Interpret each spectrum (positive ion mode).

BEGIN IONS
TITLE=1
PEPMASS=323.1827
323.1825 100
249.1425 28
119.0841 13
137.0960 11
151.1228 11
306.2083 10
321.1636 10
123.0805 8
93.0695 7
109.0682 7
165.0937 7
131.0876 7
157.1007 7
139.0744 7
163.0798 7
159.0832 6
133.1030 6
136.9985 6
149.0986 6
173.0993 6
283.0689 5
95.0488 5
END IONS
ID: Low-mass fragments fit 157.1007 C12H13+, 151.1228 C9H15N2+, 93.0695 C7H9+. No formula scored well. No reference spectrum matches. Eluted at 4.1 min.

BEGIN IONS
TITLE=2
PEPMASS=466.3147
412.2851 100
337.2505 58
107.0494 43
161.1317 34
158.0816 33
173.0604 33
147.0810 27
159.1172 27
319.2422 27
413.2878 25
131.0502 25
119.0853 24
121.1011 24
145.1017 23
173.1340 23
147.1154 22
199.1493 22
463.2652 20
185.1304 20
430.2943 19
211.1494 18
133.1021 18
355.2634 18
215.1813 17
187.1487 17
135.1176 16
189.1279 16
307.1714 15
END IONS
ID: Likely glycocholic acid, CC(CCC(=O)NCC(=O)O)C1CCC2C3C(O)CC4CC(O)CCC4(C)C3CC(O)C12C or a close isomer (C26H43NO6, [M+H]+). Likely class: Steroids and steroid derivatives. Eluted at 4.2 min.
Candidates for C26H43NO6 [M+H]+, with the chance of each: 0.07 CC(CCC(=O)NCC(=O)O)C1CCC2C3(O)CCC4CC(O)CCC4(C)C3CC(O)C12C; 0.06 glycohyocholic acid, CC(CCC(=O)NCC(=O)O)C1CCC2C3C(O)C(O)C4CC(O)CCC4(C)C3CCC12C; 0.04 glycocholic acid, CC(CCC(=O)NCC(=O)O)C1CCC2C3C(O)CC4CC(O)CCC4(C)C3CC(O)C12C; 0.83 none of these
Peaks: 107.0494 = C7H7O+; 119.0853 = C9H11+; 121.1011 = C9H13+; 131.0502 = C9H7O+; 133.1021 = C10H13+; 135.1176 = C10H15+; 145.1017 = C11H13+; 147.0810 = C10H11O+; 158.0816 = C7H12NO3+; 159.1172 = C12H15+; 161.1317 = C12H17+; 173.0604 = C11H9O2+; 187.1487 = C14H19+; 189.1279 = C13H17O+; 199.1493 = C15H19+; 211.1494 = C16H19+; 319.2422 = C24H31+; 355.2634 = C24H35O2+; 412.2851 = C26H38NO3+; 430.2943 = C26H40NO4+

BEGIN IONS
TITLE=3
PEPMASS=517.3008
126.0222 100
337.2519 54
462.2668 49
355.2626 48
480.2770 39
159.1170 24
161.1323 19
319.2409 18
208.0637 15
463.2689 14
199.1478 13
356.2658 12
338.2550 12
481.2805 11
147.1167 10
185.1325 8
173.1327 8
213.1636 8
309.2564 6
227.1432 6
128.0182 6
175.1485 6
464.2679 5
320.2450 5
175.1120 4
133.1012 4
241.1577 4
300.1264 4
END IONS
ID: [M+H]+ of C26H45NO7S; best candidate, uncertain: taurohyocholic acid, CC(CCC(=O)NCCS(=O)(=O)O)C1CCC2C3C(O)C(O)C4CC(O)CCC4(C)C3CCC12C. Likely class: Steroids and steroid derivatives. The selected precursor is its M+1 isotope peak. Eluted at 4.2 min.

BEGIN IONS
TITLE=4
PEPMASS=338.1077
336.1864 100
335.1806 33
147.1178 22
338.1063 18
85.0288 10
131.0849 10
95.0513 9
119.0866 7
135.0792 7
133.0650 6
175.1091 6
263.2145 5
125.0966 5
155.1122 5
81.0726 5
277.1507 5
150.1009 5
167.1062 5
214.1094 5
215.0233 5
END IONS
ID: Tentative composition C18H18NaO5+. The selected precursor is its M+1 isotope peak. Eluted at 4.3 min.

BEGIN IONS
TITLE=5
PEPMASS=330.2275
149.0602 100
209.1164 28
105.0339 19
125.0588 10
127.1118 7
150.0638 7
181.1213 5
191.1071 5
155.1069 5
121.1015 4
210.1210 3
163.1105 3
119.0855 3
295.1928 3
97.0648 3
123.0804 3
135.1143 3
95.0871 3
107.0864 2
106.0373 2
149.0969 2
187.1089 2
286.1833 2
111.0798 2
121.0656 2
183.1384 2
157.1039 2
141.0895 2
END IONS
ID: Ion C17H32NO5+, likely [M+NH4]+ of C17H28O5; structure open. A better scan would help confirm this. Eluted at 4.4 min.
Peaks: 105.0339 = C7H5O+; 127.1118 = C8H15O+; 149.0602 = C9H9O2+; 155.1069 = C9H15O2+

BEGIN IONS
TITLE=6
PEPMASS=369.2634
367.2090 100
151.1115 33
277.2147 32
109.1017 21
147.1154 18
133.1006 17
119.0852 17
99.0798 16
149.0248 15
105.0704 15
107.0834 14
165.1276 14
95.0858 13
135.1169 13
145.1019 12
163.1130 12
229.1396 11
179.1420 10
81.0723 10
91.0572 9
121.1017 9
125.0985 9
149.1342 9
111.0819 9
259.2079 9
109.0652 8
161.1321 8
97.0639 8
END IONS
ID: Low-mass fragments fit 165.1276 C11H17O+, 161.1321 C12H17+, 145.1019 C11H13+, 135.1169 C10H15+, 133.1006 C10H13+, 121.1017 C9H13+, 119.0852 C9H11+, 109.1017 C8H13+, 109.0652 C7H9O+, 105.0704 C8H9+, 95.0858 C7H11+. No formula scored well. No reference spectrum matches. Eluted at 4.5 min.

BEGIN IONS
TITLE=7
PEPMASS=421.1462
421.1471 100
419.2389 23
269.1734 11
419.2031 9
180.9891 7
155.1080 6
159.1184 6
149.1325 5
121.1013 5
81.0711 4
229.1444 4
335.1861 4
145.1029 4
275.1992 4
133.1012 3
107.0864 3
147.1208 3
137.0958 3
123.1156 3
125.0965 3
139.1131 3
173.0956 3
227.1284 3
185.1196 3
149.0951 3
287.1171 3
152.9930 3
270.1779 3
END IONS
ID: Tentative composition C19H26NaO9+. A better scan would help confirm this. Eluted at 4.5 min.

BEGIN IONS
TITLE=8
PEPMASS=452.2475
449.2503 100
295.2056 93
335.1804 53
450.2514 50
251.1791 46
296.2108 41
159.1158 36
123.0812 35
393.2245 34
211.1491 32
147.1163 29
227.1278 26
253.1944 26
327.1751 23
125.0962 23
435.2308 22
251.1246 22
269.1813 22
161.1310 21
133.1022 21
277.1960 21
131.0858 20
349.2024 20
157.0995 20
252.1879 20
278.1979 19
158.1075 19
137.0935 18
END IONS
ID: Tentative composition C24H38NO5S+. A better scan would help confirm this. Eluted at 4.5 min.
Peaks: 123.0812 = C8H11O+; 125.0962 = C8H13O+; 131.0858 = C10H11+; 133.1022 = C10H13+; 147.1163 = C11H15+; 211.1491 = C16H19+; 227.1278 = C12H19O4+; 251.1791 = C19H23+; 252.1879 = C19H24+•; 253.1944 = C19H25+; 277.1960 = C21H25+; 278.1979 = C13H28NO5+; 295.2056 = C21H27O+; 349.2024 = C20H29O5+

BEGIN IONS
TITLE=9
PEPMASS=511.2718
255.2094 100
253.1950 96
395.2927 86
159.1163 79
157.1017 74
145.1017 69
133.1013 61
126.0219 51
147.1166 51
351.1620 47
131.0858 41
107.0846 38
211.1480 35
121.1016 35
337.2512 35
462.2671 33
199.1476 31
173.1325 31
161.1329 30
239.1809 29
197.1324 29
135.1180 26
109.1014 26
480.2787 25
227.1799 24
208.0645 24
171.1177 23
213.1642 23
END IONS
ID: Ion C27H43O7S+, likely [M+H]+ of C27H42O7S; structure open. Likely class: Steroids and steroid derivatives. Eluted at 4.5 min.
Peaks: 107.0846 = C8H11+; 109.1014 = C8H13+; 121.1016 = C9H13+; 131.0858 = C10H11+; 133.1013 = C10H13+; 145.1017 = C11H13+; 147.1166 = C11H15+; 157.1017 = C12H13+; 159.1163 = C12H15+; 161.1329 = C12H17+; 171.1177 = C13H15+; 173.1325 = C13H17+; 197.1324 = C15H17+; 199.1476 = C15H19+; 211.1480 = C16H19+; 213.1642 = C16H21+; 227.1799 = C17H23+; 239.1809 = C18H23+; 253.1950 = C19H25+; 255.2094 = C19H27+; 337.2512 = C24H33O+; 351.1620 = C19H27O4S+

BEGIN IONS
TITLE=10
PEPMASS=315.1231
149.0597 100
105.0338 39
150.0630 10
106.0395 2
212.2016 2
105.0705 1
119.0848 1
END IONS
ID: [M+H]+ of C18H18O5; best candidate, uncertain: Diethylene glycol dibenzoate, O=C(OCCOCCOC(=O)c1ccccc1)c1ccccc1. Eluted at 4.5 min.
Candidates for C18H18O5 [M+H]+, with the chance of each: 0.56 Diethylene glycol dibenzoate, O=C(OCCOCCOC(=O)c1ccccc1)c1ccccc1; 0.44 none of these
Peaks: 105.0338 = C7H5O+; 149.0597 = C9H9O2+

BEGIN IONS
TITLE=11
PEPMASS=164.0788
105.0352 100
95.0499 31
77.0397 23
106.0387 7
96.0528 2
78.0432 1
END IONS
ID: Tentative composition C10H11O2+. The selected precursor is its M+1 isotope peak. Eluted at 4.5 min.

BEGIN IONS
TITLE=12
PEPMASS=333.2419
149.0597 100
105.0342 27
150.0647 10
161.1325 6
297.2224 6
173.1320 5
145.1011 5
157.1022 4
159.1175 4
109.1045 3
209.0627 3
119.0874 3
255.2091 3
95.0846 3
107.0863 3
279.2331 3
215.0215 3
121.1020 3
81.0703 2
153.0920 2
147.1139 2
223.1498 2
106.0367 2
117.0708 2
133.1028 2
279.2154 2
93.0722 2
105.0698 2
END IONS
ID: Tentative composition C21H33O3+. Eluted at 4.6 min.
Candidates for C21H32O3 [M+H]+, with the chance of each: 0.06 17alpha-hydroxypregnenolone, CC(=O)C1(O)CCC2C3CC=C4CC(O)CCC4(C)C3CCC21C; 0.04 Alfaxalone, CC(=O)C1CCC2C3CCC4CC(O)CCC4(C)C3C(=O)CC12C; 0.90 none of these
Peaks: 105.0342 = C7H5O+; 145.1011 = C11H13+; 149.0597 = C9H9O2+; 161.1325 = C12H17+; 173.1320 = C13H17+; 297.2224 = C21H29O+

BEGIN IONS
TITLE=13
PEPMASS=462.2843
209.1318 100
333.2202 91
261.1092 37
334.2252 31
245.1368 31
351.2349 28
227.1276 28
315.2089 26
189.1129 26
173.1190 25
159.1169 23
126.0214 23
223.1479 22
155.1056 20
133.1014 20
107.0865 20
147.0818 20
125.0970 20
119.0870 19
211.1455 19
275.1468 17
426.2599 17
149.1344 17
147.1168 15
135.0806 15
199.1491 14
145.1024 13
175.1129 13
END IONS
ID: Tentative composition C26H40NO6+. Likely class: Steroids and steroid derivatives. Eluted at 4.6 min.
Peaks: 107.0865 = C8H11+; 125.0970 = C8H13O+; 133.1014 = C10H13+; 135.0806 = C9H11O+; 147.1168 = C11H15+; 159.1169 = C12H15+; 173.1190 = C12H15N+•; 189.1129 = C9H17O4+; 199.1491 = C15H19+; 209.1318 = C16H17+; 223.1479 = C17H19+; 227.1276 = C12H19O4+; 333.2202 = C24H29O+

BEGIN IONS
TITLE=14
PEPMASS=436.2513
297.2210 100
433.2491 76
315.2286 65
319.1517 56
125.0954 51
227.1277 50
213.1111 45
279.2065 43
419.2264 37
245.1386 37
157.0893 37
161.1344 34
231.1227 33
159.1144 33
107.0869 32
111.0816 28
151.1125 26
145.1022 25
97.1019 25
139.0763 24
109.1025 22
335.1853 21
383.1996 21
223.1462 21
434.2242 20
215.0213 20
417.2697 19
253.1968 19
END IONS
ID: Tentative composition C24H38NO4S+. Eluted at 4.6 min.

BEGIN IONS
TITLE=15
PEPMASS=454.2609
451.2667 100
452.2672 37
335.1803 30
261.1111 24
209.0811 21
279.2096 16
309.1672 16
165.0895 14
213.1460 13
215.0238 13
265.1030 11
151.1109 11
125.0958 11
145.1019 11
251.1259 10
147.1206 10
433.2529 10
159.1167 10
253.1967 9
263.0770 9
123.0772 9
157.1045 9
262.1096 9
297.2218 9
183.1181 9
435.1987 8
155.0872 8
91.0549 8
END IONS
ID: Tentative composition C24H40NO5S+. A better scan would help confirm this. Eluted at 4.6 min.

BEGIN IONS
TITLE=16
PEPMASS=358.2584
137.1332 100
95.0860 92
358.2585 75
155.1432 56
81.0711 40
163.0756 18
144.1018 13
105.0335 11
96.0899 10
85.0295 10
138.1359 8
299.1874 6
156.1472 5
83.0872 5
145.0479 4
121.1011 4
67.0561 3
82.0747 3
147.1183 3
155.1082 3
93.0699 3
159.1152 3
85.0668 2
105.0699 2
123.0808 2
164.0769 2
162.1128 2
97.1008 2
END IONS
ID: Ion C19H36NO5+, likely [M+H]+ of C19H35NO5; structure open. Eluted at 4.7 min.
Peaks: 95.0860 = C7H11+; 105.0335 = C7H5O+; 137.1332 = C10H17+; 144.1018 = C7H14NO2+; 155.1432 = C10H19O+; 163.0756 = C10H11O2+; 358.2585 = C19H36NO5+ precursor

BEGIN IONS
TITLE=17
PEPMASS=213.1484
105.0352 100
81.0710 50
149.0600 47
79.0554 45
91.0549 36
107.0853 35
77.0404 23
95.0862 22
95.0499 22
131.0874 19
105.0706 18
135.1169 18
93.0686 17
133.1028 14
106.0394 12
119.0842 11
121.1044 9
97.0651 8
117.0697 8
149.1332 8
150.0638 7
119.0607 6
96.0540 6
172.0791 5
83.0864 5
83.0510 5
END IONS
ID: Composition C12H21O3+; not identified further. This ion alone may not settle the call. Eluted at 4.7 min.

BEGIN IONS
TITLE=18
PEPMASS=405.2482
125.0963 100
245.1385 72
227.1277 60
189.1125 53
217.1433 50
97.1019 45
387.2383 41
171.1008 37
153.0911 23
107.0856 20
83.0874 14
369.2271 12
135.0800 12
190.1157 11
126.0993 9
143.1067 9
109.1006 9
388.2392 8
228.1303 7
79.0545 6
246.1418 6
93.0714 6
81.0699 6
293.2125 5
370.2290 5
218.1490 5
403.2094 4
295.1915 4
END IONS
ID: Tentative composition C20H37O8+. Eluted at 4.7 min.
Peaks: 79.0545 = C6H7+; 81.0699 = C6H9+; 97.1019 = C7H13+; 107.0856 = C8H11+; 109.1006 = C8H13+; 125.0963 = C8H13O+; 135.0800 = C9H11O+; 143.1067 = C8H15O2+; 153.0911 = C9H13O2+; 171.1008 = C9H15O3+; 189.1125 = C9H17O4+; 217.1433 = C11H21O4+; 227.1277 = C12H19O4+; 245.1385 = C12H21O5+; 293.2125 = C18H29O3+; 369.2271 = C20H33O6+; 387.2383 = C20H35O7+

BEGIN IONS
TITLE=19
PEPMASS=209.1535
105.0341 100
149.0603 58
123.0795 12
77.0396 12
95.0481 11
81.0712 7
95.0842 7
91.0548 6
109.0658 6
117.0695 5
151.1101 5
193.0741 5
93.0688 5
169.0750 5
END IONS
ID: Composition C13H21O2+; not identified further. A better scan would help confirm this. Eluted at 4.7 min.
Peaks: 77.0396 = C6H5+; 91.0548 = C7H7+; 105.0341 = C7H5O+; 109.0658 = C7H9O+

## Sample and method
Species: Homo sapiens
Acquired on: maXis
Preparation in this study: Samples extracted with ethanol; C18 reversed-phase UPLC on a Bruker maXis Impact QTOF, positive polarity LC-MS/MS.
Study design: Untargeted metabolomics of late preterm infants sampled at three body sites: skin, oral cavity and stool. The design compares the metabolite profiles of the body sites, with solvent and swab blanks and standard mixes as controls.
Method: C18 RP-UPLC maXis Impact positive mode
Material: feces
Clinical group: healthy late preterm infant
